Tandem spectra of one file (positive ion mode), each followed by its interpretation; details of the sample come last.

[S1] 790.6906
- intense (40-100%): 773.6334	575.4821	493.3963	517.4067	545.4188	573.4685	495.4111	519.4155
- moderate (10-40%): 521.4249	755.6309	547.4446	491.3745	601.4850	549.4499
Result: Tentative composition C49H92NO6+. Much of the strong signal is not assigned to this ion. It comes off at 26.2 min.

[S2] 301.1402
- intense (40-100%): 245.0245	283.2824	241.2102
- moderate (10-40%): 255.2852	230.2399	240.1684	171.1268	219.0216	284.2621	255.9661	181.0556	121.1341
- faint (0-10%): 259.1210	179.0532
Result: Tentative composition C16H22NaO4+. A better scan would help confirm this. Much of the strong signal is not assigned to this ion. It comes off at 26.2 min.

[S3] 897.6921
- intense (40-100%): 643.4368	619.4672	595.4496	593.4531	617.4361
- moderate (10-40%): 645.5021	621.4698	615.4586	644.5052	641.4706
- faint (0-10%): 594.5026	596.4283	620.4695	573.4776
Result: Tentative composition C57H94NaO6+. Class: Glycerolipids. A better scan would help confirm this. Estimated probability 0.86. It comes off at 26.3 min.
Peak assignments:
  593.4531: C37H62NaO4+
  595.4496: C40H60NaO2+
  615.4586: C36H64NaO6+
  619.4672: C39H64NaO4+

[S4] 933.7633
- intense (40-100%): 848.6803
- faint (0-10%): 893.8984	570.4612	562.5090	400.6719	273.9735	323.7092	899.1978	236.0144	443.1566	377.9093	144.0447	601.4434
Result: Tentative composition C59H101N2O6+. This ion alone may not settle the call. It comes off at 26.3 min.

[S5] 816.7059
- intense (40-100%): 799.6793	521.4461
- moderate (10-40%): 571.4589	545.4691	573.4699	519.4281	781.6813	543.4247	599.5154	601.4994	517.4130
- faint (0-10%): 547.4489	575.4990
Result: Ion formula C51H94NO6+; adduct and structure open. It comes off at 26.3 min.

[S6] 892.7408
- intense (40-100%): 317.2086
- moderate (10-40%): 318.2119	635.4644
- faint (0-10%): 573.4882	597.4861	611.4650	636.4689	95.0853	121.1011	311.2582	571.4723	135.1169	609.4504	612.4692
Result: Ion formula C57H98NO6+; adduct and structure open. It comes off at 26.3 min.

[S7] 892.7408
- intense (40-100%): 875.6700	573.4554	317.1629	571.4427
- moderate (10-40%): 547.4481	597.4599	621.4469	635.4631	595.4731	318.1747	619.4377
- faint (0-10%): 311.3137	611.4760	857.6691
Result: Ion formula C57H98NO6+; adduct and structure open. A better scan would help confirm this. It comes off at 26.3 min.

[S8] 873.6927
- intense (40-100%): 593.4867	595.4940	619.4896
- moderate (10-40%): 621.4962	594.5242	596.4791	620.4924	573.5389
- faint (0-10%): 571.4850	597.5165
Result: Tentative composition C55H94NaO6+. A better scan would help confirm this. Estimated probability 0.76. It comes off at 26.3 min.
Peak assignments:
  595.4940: C36H67O6+
  619.4896: C36H68NaO6+

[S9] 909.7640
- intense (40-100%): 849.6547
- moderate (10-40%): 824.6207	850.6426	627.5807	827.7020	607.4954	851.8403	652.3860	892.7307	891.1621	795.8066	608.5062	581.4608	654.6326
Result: Tentative composition C57H101N2O6+. This ion alone may not settle the call. It comes off at 26.3 min.

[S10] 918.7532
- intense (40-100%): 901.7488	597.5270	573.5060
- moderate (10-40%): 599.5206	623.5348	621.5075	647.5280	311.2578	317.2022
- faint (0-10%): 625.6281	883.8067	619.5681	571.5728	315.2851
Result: Ion formula C59H100NO6+; adduct and structure open. Class: Glycerolipids. A better scan would help confirm this. Estimated probability 0.98. It comes off at 26.4 min.
Peak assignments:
  311.2578: C19H35O3+
  597.5270: C43H67N+•
  599.5206: C43H67O+
  621.5075: C38H69O6+
  625.6281: C44H81O+
  647.5280: C43H69NO3+•
  901.7488: C59H99NO5+•

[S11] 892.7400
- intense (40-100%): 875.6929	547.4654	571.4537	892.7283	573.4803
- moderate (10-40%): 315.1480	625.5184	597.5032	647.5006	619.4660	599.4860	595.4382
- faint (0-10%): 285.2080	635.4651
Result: Tentative composition C57H98NO6+. A better scan would help confirm this. It comes off at 26.5 min.

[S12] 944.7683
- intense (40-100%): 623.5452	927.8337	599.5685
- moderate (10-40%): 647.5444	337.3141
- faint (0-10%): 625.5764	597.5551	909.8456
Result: Tentative composition C61H102NO6+. It comes off at 26.5 min.

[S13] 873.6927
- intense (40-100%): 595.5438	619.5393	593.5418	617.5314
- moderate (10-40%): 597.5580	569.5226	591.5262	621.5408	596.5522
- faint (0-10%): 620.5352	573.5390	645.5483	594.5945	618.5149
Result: Likely formula C55H94O6 ([M+Na]+, ion C55H94NaO6+). Class: Glycerolipids. A better scan would help confirm this. Estimated probability 0.90. It comes off at 26.5 min.
Peak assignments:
  617.5314: C43H69O2+

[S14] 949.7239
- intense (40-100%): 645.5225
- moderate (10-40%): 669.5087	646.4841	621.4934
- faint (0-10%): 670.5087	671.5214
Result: Tentative composition C61H98NaO6+. It comes off at 26.5 min.

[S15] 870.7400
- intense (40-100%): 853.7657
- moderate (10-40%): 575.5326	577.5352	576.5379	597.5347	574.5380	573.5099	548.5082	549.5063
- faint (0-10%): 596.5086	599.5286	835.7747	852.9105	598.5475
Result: Tentative composition C55H98NO6+. The selected precursor is its M+2 isotope peak. It comes off at 26.5 min.

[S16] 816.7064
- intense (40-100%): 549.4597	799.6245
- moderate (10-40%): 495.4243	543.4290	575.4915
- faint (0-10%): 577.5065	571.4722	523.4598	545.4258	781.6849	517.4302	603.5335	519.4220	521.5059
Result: Tentative composition C51H94NO6+. Much of the strong signal is not assigned to this ion. It comes off at 26.6 min.

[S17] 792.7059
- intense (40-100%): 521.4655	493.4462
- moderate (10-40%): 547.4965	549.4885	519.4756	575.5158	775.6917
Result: Ion formula C49H94NO6+; adduct and structure open. It comes off at 26.6 min.

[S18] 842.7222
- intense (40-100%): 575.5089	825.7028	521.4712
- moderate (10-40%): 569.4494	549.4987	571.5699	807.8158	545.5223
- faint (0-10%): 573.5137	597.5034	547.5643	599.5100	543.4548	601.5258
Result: Ion formula C53H96NO6+; adduct and structure open. It comes off at 26.6 min.

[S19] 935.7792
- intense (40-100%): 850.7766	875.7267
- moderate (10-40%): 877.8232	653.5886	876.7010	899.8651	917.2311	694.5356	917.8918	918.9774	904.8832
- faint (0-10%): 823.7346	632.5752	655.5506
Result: Tentative composition C59H103N2O6+. This ion alone may not settle the call. Estimated probability 0.86. It comes off at 26.6 min.
Peak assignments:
  632.5752: C44H74NO+
  823.7346: C58H95O2+
  850.7766: C57H102O4+•
  875.7267: C56H95N2O5+ (loss of C3H8O)

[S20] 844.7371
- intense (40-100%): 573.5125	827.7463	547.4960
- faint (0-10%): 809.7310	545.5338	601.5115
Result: Tentative composition C53H98NO6+. Estimated probability 0.80. It comes off at 26.7 min.
Peak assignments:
  547.4960: C35H65NO3+•
  573.5125: C37H67NO3+•

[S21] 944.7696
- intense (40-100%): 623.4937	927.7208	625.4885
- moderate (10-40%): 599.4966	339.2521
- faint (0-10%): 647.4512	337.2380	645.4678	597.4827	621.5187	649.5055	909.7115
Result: Ion formula C61H102NO6+; adduct and structure open. A better scan would help confirm this. It comes off at 26.7 min.

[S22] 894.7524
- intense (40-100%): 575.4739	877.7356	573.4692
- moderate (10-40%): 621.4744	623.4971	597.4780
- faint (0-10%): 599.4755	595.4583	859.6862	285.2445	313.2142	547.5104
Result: Ion formula C57H100NO6+; adduct and structure open. It comes off at 26.7 min.

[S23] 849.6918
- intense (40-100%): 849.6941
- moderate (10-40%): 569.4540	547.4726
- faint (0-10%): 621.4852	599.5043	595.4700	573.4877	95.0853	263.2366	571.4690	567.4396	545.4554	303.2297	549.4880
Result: Tentative composition C53H94NaO6+. It comes off at 26.8 min.
Peak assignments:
  95.0853: C7H11+
  263.2366: C18H31O+
  303.2297: C18H32NaO2+
  547.4726: C35H63O4+
  549.4880: C35H65O4+
  571.4690: C35H64NaO4+
  573.4877: C37H65O4+
  599.5043: C39H67O4+
  621.4852: C39H66NaO4+
  849.6941: C53H94NaO6+ precursor

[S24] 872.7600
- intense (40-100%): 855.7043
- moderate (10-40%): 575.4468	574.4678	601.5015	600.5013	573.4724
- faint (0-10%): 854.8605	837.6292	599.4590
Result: Ion formula C55H100NO6+; adduct and structure open. The selected precursor is its M+2 isotope peak. It comes off at 26.8 min.

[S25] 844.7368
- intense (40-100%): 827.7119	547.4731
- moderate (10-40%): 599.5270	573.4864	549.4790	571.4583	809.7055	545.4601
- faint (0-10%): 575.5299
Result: Ion formula C53H98NO6+; adduct and structure open. Class: Glycerolipids. A better scan would help confirm this. Estimated probability 0.98. It comes off at 26.8 min.
Peak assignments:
  547.4731: C35H63O4+
  571.4583: C36H61NO4+•
  573.4864: C37H65O4+
  599.5270: C39H69NO3+•
  827.7119: C53H95O6+ (loss of NH3)

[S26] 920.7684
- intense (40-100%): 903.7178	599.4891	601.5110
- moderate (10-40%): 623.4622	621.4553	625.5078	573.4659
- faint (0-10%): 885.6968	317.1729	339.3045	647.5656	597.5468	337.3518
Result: Tentative composition C59H102NO6+. It comes off at 26.8 min.

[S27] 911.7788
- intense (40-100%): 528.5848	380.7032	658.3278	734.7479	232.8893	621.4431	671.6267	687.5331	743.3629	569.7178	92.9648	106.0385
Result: Tentative composition C57H103N2O6+. This ion alone may not settle the call. It comes off at 26.8 min.

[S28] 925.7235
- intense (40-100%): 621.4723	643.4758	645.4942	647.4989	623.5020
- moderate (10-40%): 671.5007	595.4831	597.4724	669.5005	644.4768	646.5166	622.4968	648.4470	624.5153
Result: Tentative composition C61H97O6+. A better scan would help confirm this. It comes off at 26.8 min.

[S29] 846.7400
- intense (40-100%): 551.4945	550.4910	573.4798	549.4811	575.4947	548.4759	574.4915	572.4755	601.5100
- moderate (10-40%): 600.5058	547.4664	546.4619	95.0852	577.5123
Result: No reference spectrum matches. No formula scored well. Small ions: 95.0852 C7H11+. It comes off at 26.9 min.

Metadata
Organism: Homo sapiens
Mass spectrometer: LTQ Velos ETD
Method: LC-MS/MS lipidomics positive mode
Clinical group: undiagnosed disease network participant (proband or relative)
Material: blood plasma
Data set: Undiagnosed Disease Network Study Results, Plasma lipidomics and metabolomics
